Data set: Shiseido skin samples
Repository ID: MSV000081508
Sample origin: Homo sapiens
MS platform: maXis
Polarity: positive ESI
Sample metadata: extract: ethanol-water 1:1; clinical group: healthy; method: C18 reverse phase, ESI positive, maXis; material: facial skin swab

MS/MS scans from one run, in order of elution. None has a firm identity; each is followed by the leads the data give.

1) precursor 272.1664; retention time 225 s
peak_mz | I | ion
167.086 | 999 | C13H11+
272.164 | 339 | C17H22NO2+ precursor
168.088 | 135 | 
88.075 | 89 | C4H10NO+
234.952 | 77 | 
252.962 | 77 | 
253.962 | 59 | 
198.937 | 54 | 
166.078 | 53 | 
89.077 | 47 | 
Annotation: Tentative composition C17H22NO2+.

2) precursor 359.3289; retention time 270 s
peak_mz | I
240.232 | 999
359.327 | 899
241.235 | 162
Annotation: Ranked ion formulas (unconfirmed): C20H43N2O3+ (36% of fragment height).

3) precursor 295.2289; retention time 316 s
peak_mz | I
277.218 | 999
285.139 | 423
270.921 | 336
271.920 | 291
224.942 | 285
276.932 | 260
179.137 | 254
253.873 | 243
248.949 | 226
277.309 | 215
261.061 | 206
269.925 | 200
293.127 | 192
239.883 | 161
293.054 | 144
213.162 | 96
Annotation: Tentative composition C18H31O3+. A better scan would help confirm this. Much of the strong signal is not assigned to this ion.

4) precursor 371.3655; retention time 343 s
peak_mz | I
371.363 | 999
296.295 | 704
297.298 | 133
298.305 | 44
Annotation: Ranked ion formulas (unconfirmed): C22H47N2O2+ (43% of fragment height).

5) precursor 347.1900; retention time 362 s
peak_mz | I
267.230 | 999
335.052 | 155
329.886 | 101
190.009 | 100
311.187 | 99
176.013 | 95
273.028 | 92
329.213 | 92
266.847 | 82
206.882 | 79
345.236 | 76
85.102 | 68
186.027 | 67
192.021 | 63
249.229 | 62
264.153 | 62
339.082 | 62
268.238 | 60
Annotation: Losses from the precursor: SO3 to 267.230. Small ions: 85.102 C6H13+.

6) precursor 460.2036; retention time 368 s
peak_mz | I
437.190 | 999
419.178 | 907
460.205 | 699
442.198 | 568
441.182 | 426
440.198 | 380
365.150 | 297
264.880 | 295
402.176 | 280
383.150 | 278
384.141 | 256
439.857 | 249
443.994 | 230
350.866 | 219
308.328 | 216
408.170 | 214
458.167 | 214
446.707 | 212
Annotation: Losses from the precursor: HF to 440.198.

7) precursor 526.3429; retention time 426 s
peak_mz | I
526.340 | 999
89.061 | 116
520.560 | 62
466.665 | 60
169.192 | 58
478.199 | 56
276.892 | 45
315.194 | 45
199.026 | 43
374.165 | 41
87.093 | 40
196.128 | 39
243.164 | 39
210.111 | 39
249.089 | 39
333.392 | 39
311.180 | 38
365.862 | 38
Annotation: Small ions: 89.061 C4H9O2+, 87.093 C4H11N2+. Often a marker: 89.061 (polyethylene glycol unit); isomers are possible.

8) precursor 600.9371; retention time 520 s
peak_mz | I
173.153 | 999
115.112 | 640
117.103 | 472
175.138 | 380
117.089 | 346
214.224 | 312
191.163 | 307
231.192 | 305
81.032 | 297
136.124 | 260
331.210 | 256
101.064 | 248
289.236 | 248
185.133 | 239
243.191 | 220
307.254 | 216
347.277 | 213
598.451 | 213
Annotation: Small ions: 117.103 C5H13N2O+.

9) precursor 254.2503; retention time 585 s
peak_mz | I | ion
254.248 | 999 | C16H32NO+ precursor
212.237 | 459 | C14H30N+
139.137 | 407 | 
239.144 | 389 | 
188.114 | 320 | 
Annotation: Tentative composition C16H32NO+. A better scan would help confirm this.

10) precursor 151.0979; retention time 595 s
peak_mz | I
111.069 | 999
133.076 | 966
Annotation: Tentative composition C7H11N4+. This ion alone may not settle the call.
